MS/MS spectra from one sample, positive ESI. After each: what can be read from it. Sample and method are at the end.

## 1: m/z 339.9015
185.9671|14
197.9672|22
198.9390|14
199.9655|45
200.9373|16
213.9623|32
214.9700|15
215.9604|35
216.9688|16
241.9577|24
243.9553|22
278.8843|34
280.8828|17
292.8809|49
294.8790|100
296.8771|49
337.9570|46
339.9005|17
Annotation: Reads as inorganic or metal-containing ion. Eluted at 278 s.

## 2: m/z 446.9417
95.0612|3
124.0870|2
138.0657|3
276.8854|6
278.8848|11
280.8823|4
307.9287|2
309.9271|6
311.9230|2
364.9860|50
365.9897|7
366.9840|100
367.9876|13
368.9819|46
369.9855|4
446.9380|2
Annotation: Reads as inorganic or metal-containing ion. Eluted at 297 s.

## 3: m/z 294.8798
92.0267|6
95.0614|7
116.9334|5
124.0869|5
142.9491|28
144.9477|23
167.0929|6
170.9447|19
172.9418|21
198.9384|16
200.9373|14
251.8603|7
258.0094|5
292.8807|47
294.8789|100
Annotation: Reads as inorganic or metal-containing ion. Eluted at 297 s.

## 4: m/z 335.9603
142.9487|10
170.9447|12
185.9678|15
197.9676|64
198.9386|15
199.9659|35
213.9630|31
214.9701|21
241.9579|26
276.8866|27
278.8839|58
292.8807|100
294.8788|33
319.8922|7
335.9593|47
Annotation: Reads as inorganic or metal-containing ion. Eluted at 279 s.

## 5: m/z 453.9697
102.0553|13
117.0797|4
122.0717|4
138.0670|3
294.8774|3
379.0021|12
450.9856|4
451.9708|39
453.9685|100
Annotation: Fragments with one fitting formula: 122.0717 C6H8N3+, 102.0553 C4H8NO2+. No formula scored well. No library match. Eluted at 301 s.

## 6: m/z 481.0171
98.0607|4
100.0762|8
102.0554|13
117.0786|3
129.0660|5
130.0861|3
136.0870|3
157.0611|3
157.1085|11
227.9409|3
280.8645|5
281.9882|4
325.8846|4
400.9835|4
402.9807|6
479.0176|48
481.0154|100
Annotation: Fragments with one fitting formula: 157.1085 C6H13N4O+, 157.0611 C6H9N2O3+, 136.0870 C7H10N3+, 130.0861 C6H12NO2+, 129.0660 C5H9N2O2+, 102.0554 C4H8NO2+. No formula scored well. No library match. Eluted at 299 s.

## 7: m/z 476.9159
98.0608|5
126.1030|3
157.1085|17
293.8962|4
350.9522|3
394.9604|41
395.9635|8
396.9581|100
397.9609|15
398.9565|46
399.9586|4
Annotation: Reads as inorganic or metal-containing ion. Eluted at 268 s.

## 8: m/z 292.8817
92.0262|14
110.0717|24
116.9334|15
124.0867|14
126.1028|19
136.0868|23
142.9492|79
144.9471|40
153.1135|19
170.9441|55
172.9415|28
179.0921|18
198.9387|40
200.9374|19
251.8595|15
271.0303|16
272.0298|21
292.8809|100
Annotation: No formula scored well. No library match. Eluted at 293 s.

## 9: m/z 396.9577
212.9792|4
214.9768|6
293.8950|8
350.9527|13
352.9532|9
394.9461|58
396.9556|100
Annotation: Reads as inorganic or metal-containing ion. Eluted at 268 s.

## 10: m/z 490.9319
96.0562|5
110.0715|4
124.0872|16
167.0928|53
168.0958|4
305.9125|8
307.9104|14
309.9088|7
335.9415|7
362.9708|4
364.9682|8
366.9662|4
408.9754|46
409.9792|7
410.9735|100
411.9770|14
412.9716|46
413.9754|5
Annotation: Reads as inorganic or metal-containing ion. Eluted at 298 s.

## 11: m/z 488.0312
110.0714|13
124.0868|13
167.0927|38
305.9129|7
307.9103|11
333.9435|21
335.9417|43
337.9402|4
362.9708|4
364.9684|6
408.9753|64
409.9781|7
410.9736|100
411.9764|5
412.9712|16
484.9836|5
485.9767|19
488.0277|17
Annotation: Reads as inorganic or metal-containing ion. Eluted at 294 s.

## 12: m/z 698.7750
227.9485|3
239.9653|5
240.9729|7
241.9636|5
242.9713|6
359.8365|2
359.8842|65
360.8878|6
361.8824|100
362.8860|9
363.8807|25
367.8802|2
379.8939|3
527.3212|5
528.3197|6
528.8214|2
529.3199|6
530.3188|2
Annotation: Reads as inorganic or metal-containing ion. Eluted at 291 s.

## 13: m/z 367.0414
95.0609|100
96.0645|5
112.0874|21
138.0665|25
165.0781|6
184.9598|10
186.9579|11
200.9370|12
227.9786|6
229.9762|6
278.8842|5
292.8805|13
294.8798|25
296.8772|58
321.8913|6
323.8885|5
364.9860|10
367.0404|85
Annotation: Reads as inorganic or metal-containing ion. Eluted at 297 s.

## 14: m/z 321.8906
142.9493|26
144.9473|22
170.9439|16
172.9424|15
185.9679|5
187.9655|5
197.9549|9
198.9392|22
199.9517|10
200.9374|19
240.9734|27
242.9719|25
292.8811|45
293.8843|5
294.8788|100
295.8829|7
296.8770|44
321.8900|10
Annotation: Reads as inorganic or metal-containing ion. Eluted at 275 s.

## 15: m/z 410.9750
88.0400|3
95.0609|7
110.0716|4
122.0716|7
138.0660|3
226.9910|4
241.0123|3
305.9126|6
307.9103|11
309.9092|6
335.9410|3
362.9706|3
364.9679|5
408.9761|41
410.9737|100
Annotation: Reads as inorganic or metal-containing ion. Eluted at 298 s.

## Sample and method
Sample origin: Aplysina (sponge)
Preparation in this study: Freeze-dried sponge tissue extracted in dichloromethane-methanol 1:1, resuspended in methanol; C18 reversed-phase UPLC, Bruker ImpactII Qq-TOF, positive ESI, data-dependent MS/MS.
Run details: material: frozen sponge tissue; extract: dichloromethane-methanol (1:1); method: C18 reversed phase, positive ESI, Bruker ImpactII Qq-TOF
Title: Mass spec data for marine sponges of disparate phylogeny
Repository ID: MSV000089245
